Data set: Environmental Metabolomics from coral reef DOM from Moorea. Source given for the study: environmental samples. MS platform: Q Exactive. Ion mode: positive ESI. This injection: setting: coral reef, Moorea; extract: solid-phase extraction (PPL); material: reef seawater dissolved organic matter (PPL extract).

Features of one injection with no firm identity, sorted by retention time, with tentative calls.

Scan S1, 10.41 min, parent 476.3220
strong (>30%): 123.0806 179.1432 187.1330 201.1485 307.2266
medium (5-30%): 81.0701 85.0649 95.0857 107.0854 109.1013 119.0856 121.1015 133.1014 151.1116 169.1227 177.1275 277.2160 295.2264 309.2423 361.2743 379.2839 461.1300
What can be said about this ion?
C24H46NO8+; most likely C24H42O8 as [M+NH4]+. No structure assigned. This scan alone may not settle the call. Confidence 0.79.
Assigned peaks: m/z 81.0701 C6H9+; m/z 85.0649 C5H9O+; m/z 95.0857 C7H11+; m/z 107.0854 C8H11+; m/z 109.1013 C8H13+; m/z 119.0856 C9H11+; m/z 121.1015 C9H13+; m/z 123.0806 C8H11O+; m/z 133.1014 C10H13+; m/z 151.1116 C10H15O+; m/z 169.1227 C10H17O2+; m/z 177.1275 C12H17O+; m/z 179.1432 C12H19O+; m/z 187.1330 C10H19O3+; m/z 201.1485 C11H21O3+; m/z 295.2264 C18H31O3+ (C6H15NO5 lost); m/z 309.2423 C19H33O3+ (C5H13NO5 lost); m/z 361.2743 C23H37O3+ (CH9NO5 lost); m/z 379.2839 C23H39O4+ (CH7NO4 lost)

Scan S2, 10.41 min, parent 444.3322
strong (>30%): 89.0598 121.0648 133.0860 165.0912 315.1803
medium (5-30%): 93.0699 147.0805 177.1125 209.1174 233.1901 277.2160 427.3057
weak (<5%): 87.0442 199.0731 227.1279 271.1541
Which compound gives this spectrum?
Likely CC(C)(C)CC(C)(C)c1ccc(OCCOCCOCCOCCOCCO)cc1 (C24H42O6, [M+NH4]+). Likely class: Benzene and substituted derivatives. Confidence 0.77.
Assigned peaks: m/z 93.0699 C7H9+; m/z 121.0648 C8H9O+; m/z 147.0805 C10H11O+; m/z 165.0912 C10H13O2+; m/z 209.1174 C12H17O3+; m/z 227.1279 C12H19O4+; m/z 233.1901 C16H25O+ (piece *CCOc1ccc(C(C)(C)CC(C)(C)C)cc1); m/z 315.1803 C16H27O6+ (piece *c1ccc(OCCOCCOCCOCCOCCO)cc1); m/z 427.3057 C24H43O6+ (NH3 lost)
Chance of each structure for C24H42O6 [M+NH4]+: CC(C)(C)CC(C)(C)c1ccc(OCCOCCOCCOCCOCCO)cc1: 77%; not listed: 23%

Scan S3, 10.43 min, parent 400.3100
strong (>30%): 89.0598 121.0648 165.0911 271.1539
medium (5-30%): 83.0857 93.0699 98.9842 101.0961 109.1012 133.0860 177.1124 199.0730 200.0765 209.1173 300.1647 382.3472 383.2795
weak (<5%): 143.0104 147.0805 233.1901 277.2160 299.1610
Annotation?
Low-mass fragments fit 165.0911 C10H13O2+, 133.0860 C6H13O3+, 121.0648 C8H9O+, 109.1012 C8H13+, 101.0961 C6H13O+, 93.0699 C7H9+, 89.0598 C4H9O2+, 83.0857 C6H11+. No confident formula. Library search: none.

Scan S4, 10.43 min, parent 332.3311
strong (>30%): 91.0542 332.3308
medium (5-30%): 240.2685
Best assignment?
Tentatively Benzyl-dimethyl-tetradecylammonium, CCCCCCCCCCCCCC[N+](C)(C)Cc1ccccc1 or a related isomer (C23H42N, [M]+). Likely class: Benzene and substituted derivatives. Confidence 0.64.
Assigned peaks: m/z 91.0542 C7H7+; m/z 240.2685 C16H34N+ (C7H8 lost); m/z 332.3308 C23H42N+ (precursor)
Chance of each structure for C23H42N [M]+: Benzyl-dimethyl-tetradecylammonium, CCCCCCCCCCCCCC[N+](C)(C)Cc1ccccc1: 33%; not listed: 67%

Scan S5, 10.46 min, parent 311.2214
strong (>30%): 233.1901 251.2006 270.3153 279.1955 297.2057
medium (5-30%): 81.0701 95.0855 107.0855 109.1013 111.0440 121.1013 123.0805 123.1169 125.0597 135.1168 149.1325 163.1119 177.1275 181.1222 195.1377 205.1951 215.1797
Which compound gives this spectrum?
C18H31O4+; most likely C18H30O4 as [M+H]+. No structure assigned. Confidence 0.81.
Assigned peaks: m/z 81.0701 C6H9+; m/z 95.0855 C7H11+; m/z 107.0855 C8H11+; m/z 109.1013 C8H13+; m/z 111.0440 C6H7O2+; m/z 121.1013 C9H13+ (C9H18O4 lost); m/z 123.0805 C8H11O+ (C10H20O3 lost); m/z 123.1169 C9H15+ (C9H16O4 lost); m/z 125.0597 C7H9O2+ (C11H22O2 lost); m/z 135.1168 C10H15+ (C8H16O4 lost); m/z 149.1325 C11H17+ (C7H14O4 lost); m/z 163.1119 C11H15O+ (C7H16O3 lost); m/z 177.1275 C12H17O+ (C6H14O3 lost); m/z 181.1222 C11H17O2+ (C7H14O2 lost); m/z 195.1377 C12H19O2+ (C6H12O2 lost); m/z 205.1951 C15H25+ (C3H6O4 lost); m/z 215.1797 C16H23+ (C2H8O4 lost); m/z 233.1901 C16H25O+ (C2H6O3 lost); m/z 251.2006 C16H27O2+ (C2H4O2 lost); m/z 279.1955 C17H27O3+ (CH4O lost); m/z 297.2057 C17H29O4+ (CH2 lost)

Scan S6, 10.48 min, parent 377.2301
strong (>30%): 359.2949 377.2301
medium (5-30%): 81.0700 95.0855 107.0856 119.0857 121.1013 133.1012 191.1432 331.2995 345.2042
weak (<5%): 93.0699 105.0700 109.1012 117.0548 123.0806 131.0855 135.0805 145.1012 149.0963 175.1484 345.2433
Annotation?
Ion formula C20H34NaO5+; adduct and structure open. This ion alone may not settle the call.

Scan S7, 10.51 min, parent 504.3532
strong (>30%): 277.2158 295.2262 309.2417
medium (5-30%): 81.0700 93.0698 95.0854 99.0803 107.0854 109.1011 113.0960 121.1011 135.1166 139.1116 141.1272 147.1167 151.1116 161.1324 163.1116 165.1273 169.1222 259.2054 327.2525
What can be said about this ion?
C26H50NO8+; most likely C26H46O8 as [M+NH4]+. No structure assigned. Confidence 0.87.
Assigned peaks: m/z 81.0700 C6H9+; m/z 93.0698 C7H9+; m/z 95.0854 C7H11+; m/z 99.0803 C6H11O+; m/z 107.0854 C8H11+; m/z 109.1011 C8H13+; m/z 113.0960 C7H13O+; m/z 121.1011 C9H13+; m/z 135.1166 C10H15+; m/z 139.1116 C9H15O+; m/z 141.1272 C9H17O+; m/z 147.1167 C11H15+; m/z 151.1116 C10H15O+; m/z 161.1324 C12H17+; m/z 163.1116 C11H15O+; m/z 165.1273 C11H17O+; m/z 169.1222 C10H17O2+; m/z 259.2054 C18H27O+; m/z 277.2158 C18H29O2+; m/z 295.2262 C18H31O3+; m/z 309.2417 C19H33O3+ (C7H17NO5 lost); m/z 327.2525 C19H35O4+ (C7H15NO4 lost)

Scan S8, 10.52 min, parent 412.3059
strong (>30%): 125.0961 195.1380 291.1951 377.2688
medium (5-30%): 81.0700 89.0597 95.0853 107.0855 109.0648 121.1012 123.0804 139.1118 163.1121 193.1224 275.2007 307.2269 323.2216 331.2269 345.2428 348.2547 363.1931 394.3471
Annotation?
C23H42NO5+; most likely C23H38O5 as [M+NH4]+. No structure assigned. Confidence 0.78.
Assigned peaks: m/z 81.0700 C6H9+; m/z 95.0853 C7H11+; m/z 107.0855 C8H11+; m/z 109.0648 C7H9O+; m/z 121.1012 C9H13+; m/z 123.0804 C8H11O+; m/z 125.0961 C8H13O+; m/z 139.1118 C9H15O+; m/z 163.1121 C11H15O+; m/z 193.1224 C12H17O2+; m/z 195.1380 C12H19O2+; m/z 307.2269 C19H31O3+ (C4H11NO2 lost); m/z 323.2216 C19H31O4+ (C4H11NO lost); m/z 331.2269 C21H31O3+ (C2H11NO2 lost); m/z 345.2428 C22H33O3+ (CH9NO2 lost); m/z 377.2688 C23H37O4+ (H2O + NH3 lost)
